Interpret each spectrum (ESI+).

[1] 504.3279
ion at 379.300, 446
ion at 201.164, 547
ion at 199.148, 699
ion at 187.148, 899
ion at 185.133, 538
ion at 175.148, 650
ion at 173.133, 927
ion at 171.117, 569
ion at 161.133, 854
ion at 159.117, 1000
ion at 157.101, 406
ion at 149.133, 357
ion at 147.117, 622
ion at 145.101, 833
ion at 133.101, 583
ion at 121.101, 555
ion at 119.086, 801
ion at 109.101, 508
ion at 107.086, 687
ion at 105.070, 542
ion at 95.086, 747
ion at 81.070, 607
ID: Small ions: 173.133 C13H17+, 171.117 C13H15+, 161.133 C12H17+, 159.117 C12H15+, 157.101 C12H13+, 149.133 C11H17+, 147.117 C11H15+, 145.101 C11H13+, 119.086 C9H11+, 109.101 C8H13+, 107.086 C8H11+, 105.070 C8H9+, 95.086 C7H11+, 81.070 C6H9+. Observed at 246 s.

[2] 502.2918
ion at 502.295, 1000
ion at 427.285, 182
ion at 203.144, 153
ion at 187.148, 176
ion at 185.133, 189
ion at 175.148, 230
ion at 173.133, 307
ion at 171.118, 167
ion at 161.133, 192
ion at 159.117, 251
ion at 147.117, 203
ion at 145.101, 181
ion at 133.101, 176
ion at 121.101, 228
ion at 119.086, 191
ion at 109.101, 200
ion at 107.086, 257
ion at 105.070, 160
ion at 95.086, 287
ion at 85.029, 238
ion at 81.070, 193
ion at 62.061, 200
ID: Ion C27H45NNaO4S+, likely [M+Na]+ of C27H45NO4S; structure open. This ion alone may not settle the call. Confidence 0.77. Observed at 251 s.
Peak formulas, by exact mass: 62.061 C2H8NO+; 81.070 C6H9+; 85.029 C4H5O2+; 95.086 C7H11+; 105.070 C8H9+; 107.086 C8H11+; 109.101 C8H13+; 119.086 C9H11+; 145.101 C11H13+; 147.117 C11H15+; 159.117 C12H15+; 161.133 C12H17+; 171.118 C13H15+; 173.133 C13H17+; 175.148 C13H19+; 185.133 C14H17+; 187.148 C14H19+; 203.144 C14H19O+; 502.295 C27H45NNaO4S+ precursor

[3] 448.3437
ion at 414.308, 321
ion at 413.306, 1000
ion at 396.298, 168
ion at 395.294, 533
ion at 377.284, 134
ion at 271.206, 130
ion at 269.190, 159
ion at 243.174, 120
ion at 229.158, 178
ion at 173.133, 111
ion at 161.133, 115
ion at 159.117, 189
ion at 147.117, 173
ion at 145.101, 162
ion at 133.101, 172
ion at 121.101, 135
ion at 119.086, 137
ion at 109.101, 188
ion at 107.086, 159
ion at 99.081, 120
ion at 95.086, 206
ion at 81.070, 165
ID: Tentatively CC(CCCC(C)C1CCC2C3C(O)CC4=CC(=O)CCC4(C)C3CCC12C)C(=O)O or a related isomer (C27H42O4, [M+NH4]+). Class: Steroids and steroid derivatives. Confidence 0.58. Observed at 252 s.
Peak formulas, by exact mass: 81.070 C6H9+; 95.086 C7H11+; 99.081 C6H11O+; 107.086 C8H11+; 109.101 C8H13+; 119.086 C9H11+; 145.101 C11H13+; 147.117 C11H15+; 159.117 C12H15+; 161.133 C12H17+; 173.133 C13H17+; 229.158 C16H21O+; 243.174 C17H23O+; 271.206 C19H27O+; 377.284 C27H37O+; 395.294 C27H39O2+; 413.306 C27H41O3+
Structure candidates for C27H42O4 [M+NH4]+, most likely first: 0.28 CC(CCCC(C)C1CCC2C3C(O)CC4=CC(=O)CCC4(C)C3CCC12C)C(=O)O; 0.72 none of these

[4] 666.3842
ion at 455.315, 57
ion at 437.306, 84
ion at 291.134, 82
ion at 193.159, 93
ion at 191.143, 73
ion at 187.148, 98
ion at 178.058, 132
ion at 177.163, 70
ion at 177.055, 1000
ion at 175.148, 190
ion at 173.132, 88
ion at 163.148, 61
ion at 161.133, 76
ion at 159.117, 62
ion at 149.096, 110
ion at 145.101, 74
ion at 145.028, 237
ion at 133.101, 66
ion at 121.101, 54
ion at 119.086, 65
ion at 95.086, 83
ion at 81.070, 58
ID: Best ion formula, uncertain: C35H56NO11+. Confidence 0.76. Observed at 241 s.
Peak formulas, by exact mass: 81.070 C6H9+; 95.086 C7H11+; 119.086 C9H11+; 145.028 C9H5O2+; 145.101 C11H13+; 149.096 C10H13O+; 159.117 C12H15+; 161.133 C12H17+; 163.148 C12H19+; 173.132 C13H17+; 175.148 C13H19+; 177.055 C10H9O3+; 177.163 C13H21+; 187.148 C14H19+; 191.143 C13H19O+; 193.159 C13H21O+; 437.306 C29H41O3+; 455.315 C29H43O4+

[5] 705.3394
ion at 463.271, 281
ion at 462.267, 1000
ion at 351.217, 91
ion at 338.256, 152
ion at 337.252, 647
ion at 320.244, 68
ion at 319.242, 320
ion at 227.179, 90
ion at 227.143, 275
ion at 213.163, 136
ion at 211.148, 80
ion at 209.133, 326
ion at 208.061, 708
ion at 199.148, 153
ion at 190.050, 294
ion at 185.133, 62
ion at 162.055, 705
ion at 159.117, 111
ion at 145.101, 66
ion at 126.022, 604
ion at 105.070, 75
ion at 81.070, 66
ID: Small ions: 159.117 C12H15+, 145.101 C11H13+, 105.070 C8H9+, 81.070 C6H9+. Observed at 245 s.

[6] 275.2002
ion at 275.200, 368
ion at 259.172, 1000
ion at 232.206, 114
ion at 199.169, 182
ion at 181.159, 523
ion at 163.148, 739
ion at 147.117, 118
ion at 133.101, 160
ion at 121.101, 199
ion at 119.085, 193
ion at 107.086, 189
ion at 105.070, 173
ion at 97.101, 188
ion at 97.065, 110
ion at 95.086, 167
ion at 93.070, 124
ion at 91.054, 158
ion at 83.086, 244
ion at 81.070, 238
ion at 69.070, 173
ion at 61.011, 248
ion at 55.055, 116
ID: The ion is C18H27O2+. Confidence 1.00. Observed at 247 s.
Peak formulas, by exact mass: 55.055 C4H7+; 69.070 C5H9+; 81.070 C6H9+; 83.086 C6H11+; 91.054 C7H7+; 93.070 C7H9+; 95.086 C7H11+; 97.065 C6H9O+; 97.101 C7H13+; 105.070 C8H9+; 107.086 C8H11+; 119.085 C9H11+; 147.117 C11H15+; 163.148 C12H19+; 181.159 C12H21O+; 199.169 C12H23O2+; 275.200 C18H27O2+ precursor

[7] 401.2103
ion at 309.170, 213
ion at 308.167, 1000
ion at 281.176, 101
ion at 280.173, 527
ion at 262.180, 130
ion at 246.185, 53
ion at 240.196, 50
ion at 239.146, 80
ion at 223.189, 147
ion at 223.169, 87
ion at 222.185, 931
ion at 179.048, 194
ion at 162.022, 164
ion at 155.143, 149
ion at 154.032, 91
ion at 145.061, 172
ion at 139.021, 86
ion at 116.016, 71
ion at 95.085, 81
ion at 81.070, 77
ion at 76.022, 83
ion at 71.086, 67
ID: Ion C19H33N2O5S+, likely [M+H]+ of C19H32N2O5S; structure open. Confidence 0.80. Observed at 245 s.
Peak formulas, by exact mass: 71.086 C5H11+; 76.022 C2H6NS+; 81.070 C6H9+; 95.085 C7H11+; 116.016 C4H6NOS+; 139.021 C7H7OS+; 145.061 C5H9N2O3+; 154.032 C7H8NOS+; 155.143 C10H19O+; 162.022 C5H8NO3S+; 222.185 C14H24NO+; 223.169 C14H23O2+; 239.146 C14H23OS+; 240.196 C14H26NO2+; 246.185 C16H24NO+; 262.180 C16H24NO2+; 280.173 C16H26NOS+; 308.167 C17H26NO2S+

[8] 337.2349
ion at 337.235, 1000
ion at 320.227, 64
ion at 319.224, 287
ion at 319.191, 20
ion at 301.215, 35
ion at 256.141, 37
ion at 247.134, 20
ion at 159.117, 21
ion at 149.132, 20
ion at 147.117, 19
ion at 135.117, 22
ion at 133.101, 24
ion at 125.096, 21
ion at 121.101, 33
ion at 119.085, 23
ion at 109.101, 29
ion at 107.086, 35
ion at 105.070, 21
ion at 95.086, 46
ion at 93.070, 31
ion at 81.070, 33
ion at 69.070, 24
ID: Ion C18H34NaO4+, likely [M+Na]+ of C18H34O4; structure open. Confidence 0.71. Observed at 252 s.
Peak formulas, by exact mass: 69.070 C5H9+; 81.070 C6H9+; 93.070 C7H9+; 95.086 C7H11+; 105.070 C8H9+; 107.086 C8H11+; 109.101 C8H13+; 119.085 C9H11+; 125.096 C8H13O+; 135.117 C10H15+; 147.117 C11H15+; 149.132 C11H17+; 159.117 C12H15+; 319.224 C18H32NaO3+; 337.235 C18H34NaO4+ precursor

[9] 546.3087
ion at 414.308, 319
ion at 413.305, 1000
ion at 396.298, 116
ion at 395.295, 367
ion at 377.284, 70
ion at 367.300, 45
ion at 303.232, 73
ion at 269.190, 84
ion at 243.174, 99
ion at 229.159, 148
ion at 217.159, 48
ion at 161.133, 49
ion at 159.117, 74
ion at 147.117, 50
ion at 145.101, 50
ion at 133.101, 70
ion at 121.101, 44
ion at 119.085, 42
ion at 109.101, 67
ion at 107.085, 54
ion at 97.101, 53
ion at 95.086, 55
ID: Best ion formula, uncertain: C27H48NO8S+. Observed at 253 s.

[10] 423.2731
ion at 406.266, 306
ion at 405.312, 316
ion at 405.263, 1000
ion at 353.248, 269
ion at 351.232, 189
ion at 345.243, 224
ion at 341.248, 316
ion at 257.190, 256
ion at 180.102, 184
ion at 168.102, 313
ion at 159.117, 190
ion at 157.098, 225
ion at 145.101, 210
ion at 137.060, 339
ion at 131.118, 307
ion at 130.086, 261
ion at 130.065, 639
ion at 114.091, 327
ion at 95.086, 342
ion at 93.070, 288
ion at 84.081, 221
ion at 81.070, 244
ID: Formula candidates: C25H35N4O2+ (score 0.10, explains 90%). Precursor loses H2O to 405.263. Small ions: 159.117 C12H15+, 145.101 C11H13+, 130.065 C9H8N+, 95.086 C7H11+, 93.070 C7H9+, 84.081 C5H10N+, 81.070 C6H9+. Commonly read as 130.065 (indole methylene), 84.081 (lysine or pipecolate immonium), though other structures fit. Observed at 253 s.

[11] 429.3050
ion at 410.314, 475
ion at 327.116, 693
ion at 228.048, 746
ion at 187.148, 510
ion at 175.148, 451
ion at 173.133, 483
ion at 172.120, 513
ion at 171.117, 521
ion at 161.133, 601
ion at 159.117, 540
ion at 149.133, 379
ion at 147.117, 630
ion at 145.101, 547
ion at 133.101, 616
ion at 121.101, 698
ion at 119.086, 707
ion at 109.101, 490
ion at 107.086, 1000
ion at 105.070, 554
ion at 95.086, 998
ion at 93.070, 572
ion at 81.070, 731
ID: A weak lead: CAR 16:2;O2, C23H41NO6, [M+H]+. What was isolated is the M+1 isotope of that ion. Confidence 0.52. Observed at 247 s.

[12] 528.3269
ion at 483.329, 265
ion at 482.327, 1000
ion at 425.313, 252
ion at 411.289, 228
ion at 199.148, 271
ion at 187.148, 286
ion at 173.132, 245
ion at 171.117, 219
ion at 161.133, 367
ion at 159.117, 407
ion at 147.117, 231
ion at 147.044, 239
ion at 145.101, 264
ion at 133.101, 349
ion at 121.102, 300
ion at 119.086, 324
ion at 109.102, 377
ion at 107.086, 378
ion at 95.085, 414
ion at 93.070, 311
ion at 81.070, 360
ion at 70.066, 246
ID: Formula candidates: C24H51NO9P+ (score 0.15, explains 100%). Small ions: 173.132 C13H17+, 171.117 C13H15+, 161.133 C12H17+, 159.117 C12H15+, 147.117 C11H15+, 145.101 C11H13+, 119.086 C9H11+, 109.102 C8H13+, 107.086 C8H11+, 95.085 C7H11+, 93.070 C7H9+, 81.070 C6H9+, 70.066 C4H8N+. Commonly read as 70.066 (proline immonium), though other structures fit. Observed at 248 s.

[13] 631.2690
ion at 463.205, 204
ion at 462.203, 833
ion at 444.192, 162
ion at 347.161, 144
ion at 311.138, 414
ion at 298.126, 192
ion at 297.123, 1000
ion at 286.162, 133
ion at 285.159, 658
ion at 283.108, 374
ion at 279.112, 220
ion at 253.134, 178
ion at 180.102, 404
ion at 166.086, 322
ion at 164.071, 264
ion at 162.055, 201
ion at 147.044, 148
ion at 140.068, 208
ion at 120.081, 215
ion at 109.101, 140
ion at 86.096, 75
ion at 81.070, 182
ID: Small ions: 120.081 C8H10N+, 109.101 C8H13+, 86.096 C5H12N+, 81.070 C6H9+. Commonly read as 120.081 (phenylalanine immonium), though other structures fit. Observed at 251 s.

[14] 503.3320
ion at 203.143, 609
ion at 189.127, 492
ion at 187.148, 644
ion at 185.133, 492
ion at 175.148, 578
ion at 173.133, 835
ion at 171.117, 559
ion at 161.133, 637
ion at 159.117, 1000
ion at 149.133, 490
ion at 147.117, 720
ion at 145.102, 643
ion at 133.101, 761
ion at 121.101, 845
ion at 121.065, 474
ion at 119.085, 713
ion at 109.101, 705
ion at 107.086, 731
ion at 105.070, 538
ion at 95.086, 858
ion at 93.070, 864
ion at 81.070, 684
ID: Formula candidates: C25H47N2O8+ (score 0.17, explains 100%). Small ions: 173.133 C13H17+, 171.117 C13H15+, 161.133 C12H17+, 159.117 C12H15+, 149.133 C11H17+, 147.117 C11H15+, 145.102 C11H13+, 119.085 C9H11+, 109.101 C8H13+, 107.086 C8H11+, 105.070 C8H9+, 95.086 C7H11+, 93.070 C7H9+, 81.070 C6H9+. Observed at 250 s.

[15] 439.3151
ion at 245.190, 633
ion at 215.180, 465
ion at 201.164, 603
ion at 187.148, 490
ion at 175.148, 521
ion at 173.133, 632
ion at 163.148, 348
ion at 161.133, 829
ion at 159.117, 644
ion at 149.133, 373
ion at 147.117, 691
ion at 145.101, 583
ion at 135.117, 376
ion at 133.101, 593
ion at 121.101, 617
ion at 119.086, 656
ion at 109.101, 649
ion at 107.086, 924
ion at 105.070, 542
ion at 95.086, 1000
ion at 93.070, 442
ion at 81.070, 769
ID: Best ion formula, uncertain: C24H43N2O5+. This ion alone may not settle the call. Confidence 0.76. Observed at 241 s.
Peak formulas, by exact mass: 81.070 C6H9+; 93.070 C7H9+; 95.086 C7H11+; 105.070 C8H9+; 107.086 C8H11+; 109.101 C8H13+; 119.086 C9H11+; 135.117 C10H15+; 145.101 C11H13+; 147.117 C11H15+; 149.133 C11H17+; 159.117 C12H15+; 161.133 C12H17+; 163.148 C12H19+; 173.133 C13H17+; 175.148 C13H19+; 187.148 C14H19+; 201.164 C15H21+; 215.180 C16H23+; 245.190 C17H25O+

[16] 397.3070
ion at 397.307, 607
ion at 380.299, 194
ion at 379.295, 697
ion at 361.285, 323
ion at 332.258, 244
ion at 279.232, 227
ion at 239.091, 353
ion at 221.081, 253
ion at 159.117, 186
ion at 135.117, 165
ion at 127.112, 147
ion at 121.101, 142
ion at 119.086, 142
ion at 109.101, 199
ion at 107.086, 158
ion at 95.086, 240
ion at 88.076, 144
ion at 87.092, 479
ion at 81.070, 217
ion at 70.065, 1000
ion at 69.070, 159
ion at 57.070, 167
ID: Formula candidates: C22H41N2O4+ (score 0.89, explains 85%). If right, neutral C22H40N2O4, [M+H]+. Assuming C22H41N2O4+: main product ions: 379.295 C22H39N2O3+, 361.285 C22H37N2O2+, 332.258 C21H34NO2+, 279.232 C18H31O2+, 159.117 C12H15+, 135.117 C10H15+, 127.112 C8H15O+, 119.086 C9H11+, 109.101 C8H13+, 107.086 C8H11+, 95.086 C7H11+, 88.076 C4H10NO+, 87.092 C4H11N2+, 81.070 C6H9+, 70.065 C4H8N+, 69.070 C5H9+, 57.070 C4H9+. Precursor loses H2O to 379.295, 2 H2O to 361.285. Observed at 246 s.

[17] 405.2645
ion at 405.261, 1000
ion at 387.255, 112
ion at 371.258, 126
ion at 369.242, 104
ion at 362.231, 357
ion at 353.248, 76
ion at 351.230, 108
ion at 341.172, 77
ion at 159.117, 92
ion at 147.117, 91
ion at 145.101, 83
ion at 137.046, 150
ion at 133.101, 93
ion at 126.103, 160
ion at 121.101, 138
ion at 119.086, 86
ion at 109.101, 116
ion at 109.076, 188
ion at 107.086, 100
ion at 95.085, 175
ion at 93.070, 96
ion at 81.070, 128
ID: Ion C24H37O5+, likely [M+H]+ of C24H36O5; structure open. A better scan would help confirm this. Confidence 0.84. Observed at 247 s.
Peak formulas, by exact mass: 81.070 C6H9+; 93.070 C7H9+; 95.085 C7H11+; 107.086 C8H11+; 109.101 C8H13+; 119.086 C9H11+; 145.101 C11H13+; 147.117 C11H15+; 159.117 C12H15+; 351.230 C24H31O2+; 369.242 C24H33O3+; 387.255 C24H35O4+; 405.261 C24H37O5+ precursor
Structure candidates for C24H36O5 [M+H]+, most likely first: 0.04 6,7-diketolithocholic acid, CC(CCC(=O)O)C1CCC2C3C(=O)C(=O)C4CC(O)CCC4(C)C3CCC12C; 0.04 CC(CCC(=O)O)C1CCC2C3CCC4CC(O)C(=O)C(=O)C4(C)C3CCC12C; 0.04 2beta,3beta-Dihydroxy-6-oxo-5alpha-chol-7-en-24-oic acid, CC(CCC(=O)O)C1CCC2C3=CC(=O)C4CC(O)C(O)CC4(C)C3CCC21C; 0.88 none of these

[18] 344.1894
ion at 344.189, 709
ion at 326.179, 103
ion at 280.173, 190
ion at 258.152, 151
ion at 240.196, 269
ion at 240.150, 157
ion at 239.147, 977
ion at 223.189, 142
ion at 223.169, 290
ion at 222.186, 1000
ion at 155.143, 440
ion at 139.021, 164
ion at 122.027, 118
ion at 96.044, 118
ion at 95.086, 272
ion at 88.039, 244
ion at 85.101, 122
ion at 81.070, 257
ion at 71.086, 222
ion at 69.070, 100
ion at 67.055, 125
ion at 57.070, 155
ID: Ion C17H30NO4S+, likely [M+H]+ of C17H29NO4S; structure open. Class: Carboxylic acids and derivatives. Confidence 0.78. Observed at 248 s.
Peak formulas, by exact mass: 57.070 C4H9+; 67.055 C5H7+; 69.070 C5H9+; 71.086 C5H11+; 81.070 C6H9+; 85.101 C6H13+; 88.039 C3H6NO2+; 95.086 C7H11+; 96.044 C5H6NO+; 122.027 C3H8NO2S+; 139.021 C7H7OS+; 155.143 C10H19O+; 222.186 C14H24NO+; 223.169 C14H23O2+; 239.147 C14H23OS+; 240.196 C14H26NO2+; 258.152 C13H24NO2S+; 280.173 C16H26NOS+; 326.179 C17H28NO3S+; 344.189 C17H30NO4S+ precursor

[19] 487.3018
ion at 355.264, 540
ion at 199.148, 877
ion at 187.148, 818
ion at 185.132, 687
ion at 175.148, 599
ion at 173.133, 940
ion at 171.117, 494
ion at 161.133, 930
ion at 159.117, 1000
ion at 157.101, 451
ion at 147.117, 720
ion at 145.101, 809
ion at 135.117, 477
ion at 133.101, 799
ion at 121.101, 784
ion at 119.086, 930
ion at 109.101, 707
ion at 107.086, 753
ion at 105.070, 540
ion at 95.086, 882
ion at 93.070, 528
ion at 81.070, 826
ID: The ion is C29H43O6+. A better scan would help confirm this. Confidence 0.97. Observed at 249 s.
Peak formulas, by exact mass: 81.070 C6H9+; 93.070 C7H9+; 95.086 C7H11+; 105.070 C8H9+; 107.086 C8H11+; 109.101 C8H13+; 119.086 C9H11+; 135.117 C10H15+; 145.101 C11H13+; 147.117 C11H15+; 157.101 C12H13+; 159.117 C12H15+; 161.133 C12H17+; 171.117 C13H15+; 173.133 C13H17+; 175.148 C13H19+; 185.132 C14H17+; 187.148 C14H19+; 199.148 C15H19+; 355.264 C24H35O2+

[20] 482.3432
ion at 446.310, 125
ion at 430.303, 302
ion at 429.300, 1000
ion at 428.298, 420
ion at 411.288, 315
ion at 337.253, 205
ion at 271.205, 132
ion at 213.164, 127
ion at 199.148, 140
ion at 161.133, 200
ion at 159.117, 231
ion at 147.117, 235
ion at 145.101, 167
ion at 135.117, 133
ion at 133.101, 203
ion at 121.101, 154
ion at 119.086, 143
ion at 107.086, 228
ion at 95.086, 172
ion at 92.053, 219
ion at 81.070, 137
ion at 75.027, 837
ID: Small ions: 161.133 C12H17+, 159.117 C12H15+, 147.117 C11H15+, 145.101 C11H13+, 135.117 C10H15+, 119.086 C9H11+, 107.086 C8H11+, 95.086 C7H11+, 81.070 C6H9+. Observed at 246 s.

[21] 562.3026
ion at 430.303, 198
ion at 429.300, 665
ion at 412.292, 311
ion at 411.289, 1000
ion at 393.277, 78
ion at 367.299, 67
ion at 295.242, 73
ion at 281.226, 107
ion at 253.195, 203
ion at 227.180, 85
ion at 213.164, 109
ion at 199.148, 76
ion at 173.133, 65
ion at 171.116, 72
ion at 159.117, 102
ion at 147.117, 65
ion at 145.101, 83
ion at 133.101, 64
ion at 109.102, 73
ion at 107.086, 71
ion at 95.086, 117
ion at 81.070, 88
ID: Ion C27H48NO9S+, likely [M+NH4]+ of C27H44O9S; structure open. Observed at 242 s.

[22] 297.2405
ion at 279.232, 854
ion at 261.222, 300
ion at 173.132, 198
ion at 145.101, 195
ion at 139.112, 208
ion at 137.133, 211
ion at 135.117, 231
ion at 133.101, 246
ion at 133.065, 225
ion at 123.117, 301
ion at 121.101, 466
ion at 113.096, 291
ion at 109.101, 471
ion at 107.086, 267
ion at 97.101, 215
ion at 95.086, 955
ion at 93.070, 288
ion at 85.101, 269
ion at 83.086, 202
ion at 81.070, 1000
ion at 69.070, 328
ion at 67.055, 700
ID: Best ion formula, uncertain: C18H33O3+. A better scan would help confirm this. Confidence 0.89. Observed at 241 s.
Peak formulas, by exact mass: 67.055 C5H7+; 69.070 C5H9+; 81.070 C6H9+; 83.086 C6H11+; 85.101 C6H13+; 93.070 C7H9+; 95.086 C7H11+; 97.101 C7H13+; 107.086 C8H11+; 109.101 C8H13+; 113.096 C7H13O+; 123.117 C9H15+; 133.065 C9H9O+; 135.117 C10H15+; 137.133 C10H17+; 139.112 C9H15O+; 145.101 C11H13+; 261.222 C18H29O+; 279.232 C18H31O2+

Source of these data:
Organism or sample type: Mus musculus
Acquired on: Q Exactive
Study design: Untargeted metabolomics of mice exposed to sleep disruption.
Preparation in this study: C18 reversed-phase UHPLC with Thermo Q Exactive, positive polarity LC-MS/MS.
Strain: C57BL/6N
Treatment: sleep disruption (group not specified)
Method: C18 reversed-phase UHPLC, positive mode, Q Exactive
Project: ONR MouseStudy
Tags: Sleep disruption
